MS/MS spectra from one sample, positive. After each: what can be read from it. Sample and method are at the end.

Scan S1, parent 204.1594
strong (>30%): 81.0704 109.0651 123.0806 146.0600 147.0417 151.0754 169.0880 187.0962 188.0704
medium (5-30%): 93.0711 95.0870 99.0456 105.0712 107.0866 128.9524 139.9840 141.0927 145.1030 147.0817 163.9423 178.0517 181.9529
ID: Tentative composition C10H22NO3+. This spectrum alone may not be enough to confirm it. Some main peaks are unassigned, so the spectrum may be mixed. tR 1.4 min.

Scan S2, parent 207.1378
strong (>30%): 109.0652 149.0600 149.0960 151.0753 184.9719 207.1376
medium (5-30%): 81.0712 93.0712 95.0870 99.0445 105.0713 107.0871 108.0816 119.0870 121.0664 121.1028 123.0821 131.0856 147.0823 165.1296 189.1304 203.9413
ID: Ion formula C13H19O2+; adduct and structure open. A better scan would help confirm this. tR 1.5 min.

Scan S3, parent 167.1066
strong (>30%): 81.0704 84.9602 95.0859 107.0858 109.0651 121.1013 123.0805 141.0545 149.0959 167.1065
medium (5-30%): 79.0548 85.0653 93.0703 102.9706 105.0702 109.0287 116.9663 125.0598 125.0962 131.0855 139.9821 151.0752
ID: C10H15O2+; most likely C10H14O2 as [M+H]+. No structure assigned. Confidence 0.86. tR 1.5 min.
Peak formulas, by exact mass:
79.0548 = C6H7+ (C4H8O2 lost)
81.0704 = C6H9+ (C4H6O2 lost)
85.0653 = C5H9O+ (C5H6O lost)
93.0703 = C7H9+ (C3H6O2 lost)
95.0859 = C7H11+ (C3H4O2 lost)
105.0702 = C8H9+ (C2H6O2 lost)
107.0858 = C8H11+ (C2H4O2 lost)
109.0287 = C6H5O2+ (C4H10 lost)
109.0651 = C7H9O+ (C3H6O lost)
121.1013 = C9H13+ (CH2O2 lost)
125.0598 = C7H9O2+ (C3H6 lost)
131.0855 = C10H11+ (2 H2O lost)
149.0959 = C10H13O+ (H2O lost)
151.0752 = C9H11O2+ (CH4 lost)
167.1065 = C10H15O2+ precursor

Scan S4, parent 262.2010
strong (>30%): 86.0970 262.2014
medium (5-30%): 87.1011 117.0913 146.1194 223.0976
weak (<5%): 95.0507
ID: Tentative composition C13H28NO4+. This spectrum alone may not be enough to confirm it. Confidence 0.66. tR 1.5 min.
Peak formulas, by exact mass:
86.0970 = C5H12N+
117.0913 = C6H13O2+
262.2014 = C13H28NO4+ precursor

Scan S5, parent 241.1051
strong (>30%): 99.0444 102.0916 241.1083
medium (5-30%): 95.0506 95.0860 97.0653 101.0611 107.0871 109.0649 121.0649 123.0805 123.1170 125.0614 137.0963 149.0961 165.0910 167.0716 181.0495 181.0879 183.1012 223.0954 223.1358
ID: Tentative composition C12H17O5+. tR 1.6 min.

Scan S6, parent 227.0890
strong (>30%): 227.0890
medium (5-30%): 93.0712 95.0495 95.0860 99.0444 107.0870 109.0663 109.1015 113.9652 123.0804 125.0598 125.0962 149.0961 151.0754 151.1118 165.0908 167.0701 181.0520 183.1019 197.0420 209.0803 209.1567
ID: Ion formula C9H16NaO5+; adduct and structure open. Another ion of the same compound would help confirm this. tR 1.6 min.

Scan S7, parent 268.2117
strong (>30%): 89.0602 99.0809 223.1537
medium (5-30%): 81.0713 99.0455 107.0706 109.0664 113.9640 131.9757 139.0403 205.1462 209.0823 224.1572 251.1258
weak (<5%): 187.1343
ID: Tentative composition C12H30NO5+. This spectrum alone may not be enough to confirm it. Confidence 0.68. tR 1.6 min.
Peak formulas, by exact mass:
89.0602 = C4H9O2+
99.0809 = C6H11O+
107.0706 = C4H11O3+
223.1537 = C10H23O5+ (C2H7N lost)

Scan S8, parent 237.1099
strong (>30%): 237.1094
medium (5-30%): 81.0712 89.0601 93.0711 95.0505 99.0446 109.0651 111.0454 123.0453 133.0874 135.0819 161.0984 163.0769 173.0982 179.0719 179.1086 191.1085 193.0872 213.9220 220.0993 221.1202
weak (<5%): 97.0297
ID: Tentative composition C11H18NaO4+. A better scan would help confirm this. tR 1.6 min.

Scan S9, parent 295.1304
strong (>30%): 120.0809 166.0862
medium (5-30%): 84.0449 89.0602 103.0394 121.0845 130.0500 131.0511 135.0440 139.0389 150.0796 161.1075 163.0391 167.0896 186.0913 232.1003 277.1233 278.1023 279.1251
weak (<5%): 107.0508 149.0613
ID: Small ions: 161.1075 C10H13N2+, 139.0389 C7H7O3+, 130.0500 C5H8NO3+, 120.0809 C8H10N+, 103.0394 C4H7O3+, 89.0602 C4H9O2+, 84.0449 C4H6NO+. Possible markers: 120.0809 (phenylalanine immonium), 84.0449 (glutamate or glutamine fragment). No formula scored well. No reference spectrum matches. tR 1.6 min.

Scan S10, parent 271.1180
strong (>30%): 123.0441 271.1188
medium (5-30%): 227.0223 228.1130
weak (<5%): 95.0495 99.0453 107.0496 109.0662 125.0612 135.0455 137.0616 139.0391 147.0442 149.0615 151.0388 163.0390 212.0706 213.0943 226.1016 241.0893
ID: Formula candidates: C13H19O6+ 0.51. If right, neutral C13H18O6, [M+H]+. Assuming C13H19O6+: fragments: 151.0388 C8H7O3+, 147.0442 C9H7O2+, 139.0391 C7H7O3+, 123.0441 C7H7O2+, 107.0496 C7H7O+, 95.0495 C6H7O+. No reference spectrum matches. tR 1.6 min.

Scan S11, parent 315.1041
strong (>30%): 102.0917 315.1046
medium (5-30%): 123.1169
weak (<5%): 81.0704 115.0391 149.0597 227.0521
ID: Small ions: 102.0917 C5H12NO+. No formula scored well. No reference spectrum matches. tR 1.6 min.

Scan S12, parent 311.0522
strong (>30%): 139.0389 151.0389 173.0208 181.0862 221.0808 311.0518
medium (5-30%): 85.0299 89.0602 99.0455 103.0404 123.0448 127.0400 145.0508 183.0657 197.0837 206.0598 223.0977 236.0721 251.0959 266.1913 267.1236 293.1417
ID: Ion formula C15H12NaO6+; adduct and structure open. Another ion of the same compound would help confirm this. tR 1.6 min.

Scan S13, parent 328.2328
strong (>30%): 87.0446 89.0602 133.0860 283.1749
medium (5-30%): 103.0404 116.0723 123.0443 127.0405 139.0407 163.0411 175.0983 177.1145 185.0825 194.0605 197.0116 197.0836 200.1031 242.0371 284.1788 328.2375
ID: C14H34NO7+; most likely C14H30O7 as [M+NH4]+. No structure assigned. Likely class: Organooxygen compounds. Confidence 0.74. tR 1.7 min.
Ranked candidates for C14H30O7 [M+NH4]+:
CCOCCOCCOCCOCCOCCOCCO: 30%
2-[2-[2-[2-(2,2-diethoxyethoxy)ethoxy]ethoxy]ethoxy]ethanol, CCOC(COCCOCCOCCOCCO)OCC: 3%
something else: 67%
Peak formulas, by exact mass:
87.0446 = C4H7O2+
89.0602 = C4H9O2+
123.0443 = C7H7O2+
133.0860 = C6H13O3+
177.1145 = C11H15NO+•
283.1749 = C12H27O7+ (C2H7N lost)

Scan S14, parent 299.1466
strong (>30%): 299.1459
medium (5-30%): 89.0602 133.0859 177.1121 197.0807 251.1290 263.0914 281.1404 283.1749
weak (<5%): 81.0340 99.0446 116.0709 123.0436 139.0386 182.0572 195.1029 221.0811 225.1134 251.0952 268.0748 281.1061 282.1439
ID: Small ions: 139.0386 C7H7O3+, 133.0859 C6H13O3+, 116.0709 C5H10NO2+, 99.0446 C5H7O2+, 89.0602 C4H9O2+, 81.0340 C5H5O+. Possible markers: 133.0859 (polyethylene glycol unit), 89.0602 (polyethylene glycol unit). No formula scored well. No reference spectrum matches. tR 1.7 min.

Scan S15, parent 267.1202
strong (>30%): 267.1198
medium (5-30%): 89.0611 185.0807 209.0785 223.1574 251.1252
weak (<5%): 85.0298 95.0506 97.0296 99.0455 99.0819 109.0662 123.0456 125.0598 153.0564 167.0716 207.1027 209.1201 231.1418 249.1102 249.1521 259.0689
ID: C12H20NaO5+; most likely C12H20O5 as [M+Na]+. No structure assigned. tR 1.7 min.

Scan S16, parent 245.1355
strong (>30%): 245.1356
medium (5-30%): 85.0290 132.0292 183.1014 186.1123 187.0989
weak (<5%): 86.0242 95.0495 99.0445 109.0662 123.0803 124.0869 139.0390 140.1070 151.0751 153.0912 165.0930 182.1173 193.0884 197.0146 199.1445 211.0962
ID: Tentative composition C10H22NaO5+. Another ion of the same compound would help confirm this. tR 1.7 min.

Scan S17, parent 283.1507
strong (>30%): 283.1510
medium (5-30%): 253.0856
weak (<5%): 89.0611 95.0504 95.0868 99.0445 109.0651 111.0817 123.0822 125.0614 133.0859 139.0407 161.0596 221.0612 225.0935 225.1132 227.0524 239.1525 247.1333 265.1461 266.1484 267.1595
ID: Tentative composition C13H24NaO5+. tR 1.7 min.

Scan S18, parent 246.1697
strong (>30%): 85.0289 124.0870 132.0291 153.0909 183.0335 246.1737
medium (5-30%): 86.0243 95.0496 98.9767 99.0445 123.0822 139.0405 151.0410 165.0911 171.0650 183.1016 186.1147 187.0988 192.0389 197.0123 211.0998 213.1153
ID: Small ions: 124.0870 C6H10N3+, 99.0445 C5H7O2+, 86.0243 C3H4NO2+, 85.0289 C4H5O2+. No formula scored well. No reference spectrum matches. tR 1.7 min.

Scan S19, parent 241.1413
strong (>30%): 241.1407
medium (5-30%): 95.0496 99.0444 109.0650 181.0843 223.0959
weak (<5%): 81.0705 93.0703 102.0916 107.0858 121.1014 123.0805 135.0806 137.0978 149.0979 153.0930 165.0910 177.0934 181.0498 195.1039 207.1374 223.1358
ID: Tentative composition C11H22NaO4+. A better scan would help confirm this. tR 1.7 min.

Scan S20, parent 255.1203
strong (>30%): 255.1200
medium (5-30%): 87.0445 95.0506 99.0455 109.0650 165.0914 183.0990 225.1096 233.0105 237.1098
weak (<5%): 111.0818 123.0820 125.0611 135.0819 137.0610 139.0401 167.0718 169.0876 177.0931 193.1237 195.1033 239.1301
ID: Tentative composition C11H20NaO5+. Another ion of the same compound would help confirm this. tR 1.7 min.

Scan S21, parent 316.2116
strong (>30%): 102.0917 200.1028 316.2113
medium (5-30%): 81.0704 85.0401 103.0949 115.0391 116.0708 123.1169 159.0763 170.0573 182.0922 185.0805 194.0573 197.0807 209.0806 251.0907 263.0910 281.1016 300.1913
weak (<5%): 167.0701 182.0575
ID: C16H30NO5+; most likely C16H29NO5 as [M+H]+. No structure assigned. Confidence 0.84. tR 1.7 min.
Ranked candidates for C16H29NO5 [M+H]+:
COC(=O)CCC(=O)OCCN1C(C)(C)CC(O)CC1(C)C: 13%
something else: 87%
Peak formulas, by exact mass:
81.0704 = C6H9+
102.0917 = C5H12NO+
115.0391 = C5H7O3+
116.0708 = C5H10NO2+
123.1169 = C9H15+
167.0701 = C9H11O3+
185.0805 = C9H13O4+
316.2113 = C16H30NO5+ precursor

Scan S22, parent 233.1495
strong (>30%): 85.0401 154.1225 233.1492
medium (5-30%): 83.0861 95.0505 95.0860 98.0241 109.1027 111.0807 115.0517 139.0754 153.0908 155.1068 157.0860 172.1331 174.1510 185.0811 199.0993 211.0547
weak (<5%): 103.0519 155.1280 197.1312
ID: C10H21N2O4+; most likely C10H20N2O4 as [M+H]+. No structure assigned. Confidence 0.72. tR 1.7 min.
Peak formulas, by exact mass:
83.0861 = C6H11+
85.0401 = C3H5N2O+
95.0860 = C7H11+
98.0241 = C4H4NO2+
111.0807 = C7H11O+
139.0754 = C8H11O2+ (C2H10N2O2 lost)
153.0908 = C9H13O2+ (CH8N2O2 lost)
154.1225 = C9H16NO+ (CH5NO3 lost)
155.1068 = C9H15O2+ (CH6N2O2 lost)
157.0860 = C8H13O3+ (C2H8N2O lost)
172.1331 = C9H18NO2+ (CH3NO2 lost)
233.1492 = C10H21N2O4+ precursor

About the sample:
Source given for the study: environmental samples
Acquired on: Q Exactive
Run details: extract: 50% ethanol swab; material: surface swab; setting: roommates apartment
Project: MS Human Habitat Group 4
MassIVE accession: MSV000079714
